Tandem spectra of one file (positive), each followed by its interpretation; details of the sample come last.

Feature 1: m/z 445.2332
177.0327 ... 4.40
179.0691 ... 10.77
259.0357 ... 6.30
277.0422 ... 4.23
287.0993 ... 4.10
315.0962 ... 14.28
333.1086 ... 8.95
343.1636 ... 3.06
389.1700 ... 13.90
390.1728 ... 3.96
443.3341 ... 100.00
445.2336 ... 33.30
Best ion formula, uncertain: C20H39NaO7P+. Some main peaks are unassigned, so the spectrum may be mixed. Eluted at 659 s.

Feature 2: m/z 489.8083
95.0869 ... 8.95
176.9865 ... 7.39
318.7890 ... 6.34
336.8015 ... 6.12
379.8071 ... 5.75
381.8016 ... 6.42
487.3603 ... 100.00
Likely inorganic or metal-containing ion. Estimated probability 0.80. Eluted at 699 s.

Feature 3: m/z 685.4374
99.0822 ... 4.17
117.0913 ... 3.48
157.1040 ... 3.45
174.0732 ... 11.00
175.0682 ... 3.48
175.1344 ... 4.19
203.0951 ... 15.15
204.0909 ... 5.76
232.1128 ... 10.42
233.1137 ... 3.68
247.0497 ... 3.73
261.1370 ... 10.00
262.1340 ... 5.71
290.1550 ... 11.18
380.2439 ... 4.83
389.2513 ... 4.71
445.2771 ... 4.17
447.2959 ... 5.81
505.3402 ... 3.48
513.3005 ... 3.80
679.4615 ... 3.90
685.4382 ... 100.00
Best ion formula, uncertain: C42H63NaO4P+. This ion alone may not settle the call. Eluted at 682 s.

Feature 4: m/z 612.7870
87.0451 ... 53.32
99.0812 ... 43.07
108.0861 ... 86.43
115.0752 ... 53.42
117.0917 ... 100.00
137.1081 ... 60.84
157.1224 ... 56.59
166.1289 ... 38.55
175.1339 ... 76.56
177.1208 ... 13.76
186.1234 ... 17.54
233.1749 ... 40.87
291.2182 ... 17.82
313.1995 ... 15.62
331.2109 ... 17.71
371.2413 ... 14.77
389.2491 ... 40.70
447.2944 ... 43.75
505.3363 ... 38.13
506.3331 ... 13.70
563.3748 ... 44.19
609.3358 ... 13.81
Fragments with one fitting formula: 137.1081 C8H13N2+, 87.0451 C4H7O2+. Eluted at 644 s.

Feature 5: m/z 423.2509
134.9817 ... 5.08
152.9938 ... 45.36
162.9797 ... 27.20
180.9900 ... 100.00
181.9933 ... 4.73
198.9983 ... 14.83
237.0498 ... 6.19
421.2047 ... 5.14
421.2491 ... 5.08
[M+H]+ of C20H39O7P; best candidate, uncertain: dibutyl 2-dibutoxyphosphorylbutanedioate, CCCCOC(=O)CC(C(=O)OCCCC)P(=O)(OCCCC)OCCCC. A better scan would help confirm this. Estimated probability 0.57. Eluted at 650 s.
Peak formulas, by exact mass: m/z 152.9938 C3H6O5P+ | m/z 162.9797 C4H4O5P+ | m/z 180.9900 C4H6O6P+ | m/z 198.9983 C4H8O7P+
Structure candidates for C20H39O7P [M+H]+, most likely first: 0.57 dibutyl 2-dibutoxyphosphorylbutanedioate, CCCCOC(=O)CC(C(=O)OCCCC)P(=O)(OCCCC)OCCCC | 0.43 not listed

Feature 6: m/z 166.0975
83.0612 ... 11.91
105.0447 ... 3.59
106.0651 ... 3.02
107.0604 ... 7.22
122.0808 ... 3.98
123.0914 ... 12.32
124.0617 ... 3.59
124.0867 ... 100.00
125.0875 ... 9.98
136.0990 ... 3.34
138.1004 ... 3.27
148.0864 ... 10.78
Likely formula C8H11N3O ([M+H]+, ion C8H12N3O+). Estimated probability 0.80. Eluted at 728 s.
Peak formulas, by exact mass: m/z 83.0612 C4H7N2+ | m/z 107.0604 C6H7N2+ | m/z 123.0914 C7H11N2+ | m/z 124.0867 C6H10N3+ | m/z 148.0864 C8H10N3+
Structure candidates for C8H11N3O [M+H]+, most likely first: 0.06 N-(2,4-diaminophenyl)acetamide, CC(=O)Nc1ccc(N)cc1N | 0.05 CC(=O)Nc1ccc(C)c(N)n1 (in silico) | 0.04 CC(=O)Nc1nc(N)ccc1C (in silico) | 0.04 CC(=O)Nc1cc(C)cc(N)n1 (in silico) | 0.81 not listed

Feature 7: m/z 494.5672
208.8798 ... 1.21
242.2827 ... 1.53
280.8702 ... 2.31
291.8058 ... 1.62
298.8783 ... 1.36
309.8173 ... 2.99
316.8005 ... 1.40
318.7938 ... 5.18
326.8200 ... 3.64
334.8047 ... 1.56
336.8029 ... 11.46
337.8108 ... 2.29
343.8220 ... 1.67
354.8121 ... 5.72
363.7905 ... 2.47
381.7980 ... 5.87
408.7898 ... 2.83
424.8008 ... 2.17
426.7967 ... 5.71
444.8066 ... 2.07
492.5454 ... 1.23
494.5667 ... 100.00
Likely inorganic or metal-containing ion. Estimated probability 0.80. Eluted at 667 s.

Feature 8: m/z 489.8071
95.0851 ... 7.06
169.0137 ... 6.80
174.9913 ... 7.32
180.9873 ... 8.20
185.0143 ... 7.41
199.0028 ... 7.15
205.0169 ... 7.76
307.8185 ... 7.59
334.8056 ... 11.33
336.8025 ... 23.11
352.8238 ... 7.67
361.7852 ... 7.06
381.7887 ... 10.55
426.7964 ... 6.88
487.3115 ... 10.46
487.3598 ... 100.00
Likely inorganic or metal-containing ion. A better scan would help confirm this. Estimated probability 0.78. Eluted at 662 s.

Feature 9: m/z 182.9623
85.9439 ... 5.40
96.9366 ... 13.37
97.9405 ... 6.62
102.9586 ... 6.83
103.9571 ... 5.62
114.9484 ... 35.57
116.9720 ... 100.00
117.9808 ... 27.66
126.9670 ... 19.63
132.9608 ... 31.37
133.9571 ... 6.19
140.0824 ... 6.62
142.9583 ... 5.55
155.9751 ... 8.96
Likely inorganic or metal-containing ion. Estimated probability 0.80. Eluted at 729 s.

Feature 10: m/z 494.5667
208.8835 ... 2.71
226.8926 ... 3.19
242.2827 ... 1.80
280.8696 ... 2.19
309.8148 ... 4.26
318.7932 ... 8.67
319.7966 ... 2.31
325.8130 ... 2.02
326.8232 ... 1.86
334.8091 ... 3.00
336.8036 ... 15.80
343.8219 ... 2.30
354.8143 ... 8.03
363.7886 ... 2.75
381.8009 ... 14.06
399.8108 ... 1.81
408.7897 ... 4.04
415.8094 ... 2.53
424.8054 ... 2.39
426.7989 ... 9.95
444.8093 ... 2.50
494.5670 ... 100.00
Likely inorganic or metal-containing ion. Estimated probability 0.80. Eluted at 727 s.

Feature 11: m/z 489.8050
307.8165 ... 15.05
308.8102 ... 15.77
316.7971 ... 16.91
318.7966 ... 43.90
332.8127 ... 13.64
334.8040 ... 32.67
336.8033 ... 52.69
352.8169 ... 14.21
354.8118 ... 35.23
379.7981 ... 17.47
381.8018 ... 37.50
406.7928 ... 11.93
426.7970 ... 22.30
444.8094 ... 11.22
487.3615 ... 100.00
Likely inorganic or metal-containing ion. Estimated probability 0.80. Eluted at 726 s.

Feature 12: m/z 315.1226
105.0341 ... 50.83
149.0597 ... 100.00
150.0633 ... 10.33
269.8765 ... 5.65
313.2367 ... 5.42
Likely Diethylene glycol dibenzoate, O=C(OCCOCCOC(=O)c1ccccc1)c1ccccc1 or a close isomer (C18H18O5, [M+H]+). Estimated probability 0.89. Eluted at 651 s.
Peak formulas, by exact mass: m/z 105.0341 C7H5O+ | m/z 149.0597 C9H9O2+
Structure candidates for C18H18O5 [M+H]+, most likely first: 0.42 Diethylene glycol dibenzoate, O=C(OCCOCCOC(=O)c1ccccc1)c1ccccc1 | 0.58 not listed

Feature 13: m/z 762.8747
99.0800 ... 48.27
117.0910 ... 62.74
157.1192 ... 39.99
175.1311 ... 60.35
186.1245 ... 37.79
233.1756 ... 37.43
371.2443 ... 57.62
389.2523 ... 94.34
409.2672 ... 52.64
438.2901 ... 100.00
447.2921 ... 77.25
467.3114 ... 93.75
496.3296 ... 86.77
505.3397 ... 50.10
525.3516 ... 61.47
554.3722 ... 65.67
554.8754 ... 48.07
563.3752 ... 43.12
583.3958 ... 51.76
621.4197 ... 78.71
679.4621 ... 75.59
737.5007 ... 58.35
Not annotated. Eluted at 663 s.

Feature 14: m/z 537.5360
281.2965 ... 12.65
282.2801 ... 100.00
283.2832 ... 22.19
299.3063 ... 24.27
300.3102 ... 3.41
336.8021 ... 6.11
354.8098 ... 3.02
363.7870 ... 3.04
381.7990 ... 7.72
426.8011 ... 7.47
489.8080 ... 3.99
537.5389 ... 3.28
Tentatively N-[2-(hexadecanoylamino)ethyl]hexadecanamide, CCCCCCCCCCCCCCCC(=O)NCCNC(=O)CCCCCCCCCCCCCCC or a related isomer (C34H68N2O2, [M+H]+). Estimated probability 0.66. Eluted at 680 s.
Peak formulas, by exact mass: m/z 281.2965 C18H37N2+ | m/z 282.2801 C18H36NO+ | m/z 299.3063 C18H39N2O+ | m/z 537.5389 C34H69N2O2+ (precursor)
Structure candidates for C34H68N2O2 [M+H]+, most likely first: 0.66 N-[2-(hexadecanoylamino)ethyl]hexadecanamide, CCCCCCCCCCCCCCCC(=O)NCCNC(=O)CCCCCCCCCCCCCCC | 0.34 not listed

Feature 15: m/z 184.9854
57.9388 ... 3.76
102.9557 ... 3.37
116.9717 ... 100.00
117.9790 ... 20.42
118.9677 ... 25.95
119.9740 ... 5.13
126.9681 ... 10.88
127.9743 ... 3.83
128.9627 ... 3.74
Likely inorganic or metal-containing ion. Estimated probability 0.80. Eluted at 709 s.

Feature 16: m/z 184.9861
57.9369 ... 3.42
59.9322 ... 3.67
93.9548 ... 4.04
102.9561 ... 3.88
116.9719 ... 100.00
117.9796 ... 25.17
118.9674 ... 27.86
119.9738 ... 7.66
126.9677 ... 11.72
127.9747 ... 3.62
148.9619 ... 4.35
Likely inorganic or metal-containing ion. Estimated probability 0.80. Eluted at 678 s.

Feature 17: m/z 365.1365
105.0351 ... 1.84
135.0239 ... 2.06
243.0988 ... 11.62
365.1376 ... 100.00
Likely formula C20H22O5 ([M+Na]+, ion C20H22NaO5+). Estimated probability 0.71. Eluted at 651 s.
Peak formulas, by exact mass: m/z 105.0351 C7H5O+ | m/z 243.0988 C13H16NaO3+ | m/z 365.1376 C20H22NaO5+ (precursor)

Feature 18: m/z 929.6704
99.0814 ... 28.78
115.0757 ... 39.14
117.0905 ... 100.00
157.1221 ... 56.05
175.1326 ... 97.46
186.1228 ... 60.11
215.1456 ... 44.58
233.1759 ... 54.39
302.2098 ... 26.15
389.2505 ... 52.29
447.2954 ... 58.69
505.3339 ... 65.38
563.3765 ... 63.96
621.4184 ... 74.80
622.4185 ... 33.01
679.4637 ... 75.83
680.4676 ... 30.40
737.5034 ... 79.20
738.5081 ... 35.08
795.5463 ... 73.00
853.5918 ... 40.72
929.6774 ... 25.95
No confident match or formula. Eluted at 649 s.

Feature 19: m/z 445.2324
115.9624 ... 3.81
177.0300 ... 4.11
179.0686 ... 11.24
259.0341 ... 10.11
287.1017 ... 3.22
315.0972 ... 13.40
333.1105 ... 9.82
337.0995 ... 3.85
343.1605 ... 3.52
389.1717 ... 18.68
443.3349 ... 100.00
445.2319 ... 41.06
Best ion formula, uncertain: C20H39NaO7P+. Eluted at 691 s.

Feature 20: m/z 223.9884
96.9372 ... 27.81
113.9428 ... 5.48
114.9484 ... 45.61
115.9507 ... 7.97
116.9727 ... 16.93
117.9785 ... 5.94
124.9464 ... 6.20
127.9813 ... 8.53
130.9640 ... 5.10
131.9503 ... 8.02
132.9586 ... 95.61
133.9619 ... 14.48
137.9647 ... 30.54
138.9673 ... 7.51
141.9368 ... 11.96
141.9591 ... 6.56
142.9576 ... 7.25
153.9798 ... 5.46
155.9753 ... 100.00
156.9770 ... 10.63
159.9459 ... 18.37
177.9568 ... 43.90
Likely inorganic or metal-containing ion. Estimated probability 0.80. Eluted at 729 s.

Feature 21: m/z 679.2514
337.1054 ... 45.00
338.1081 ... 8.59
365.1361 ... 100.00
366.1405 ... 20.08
Ranked ion formulas (unconfirmed): C40H39O10+ (score 0.12, explains 93%). Eluted at 723 s.

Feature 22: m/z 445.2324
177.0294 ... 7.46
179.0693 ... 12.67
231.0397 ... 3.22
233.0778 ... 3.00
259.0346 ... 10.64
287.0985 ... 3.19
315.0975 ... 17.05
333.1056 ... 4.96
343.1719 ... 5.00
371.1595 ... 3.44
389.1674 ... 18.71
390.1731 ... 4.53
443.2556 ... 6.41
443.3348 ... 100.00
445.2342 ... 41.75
Best ion formula, uncertain: C20H39NaO7P+. Eluted at 724 s.

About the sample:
Source: Homo sapiens
Acquired on: maXis
Preparation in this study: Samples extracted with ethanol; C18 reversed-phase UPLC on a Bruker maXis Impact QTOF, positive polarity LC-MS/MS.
Method: C18 RP-UPLC maXis Impact positive mode
Clinical group: healthy late preterm infant
Material: oral cavity swab
Accession: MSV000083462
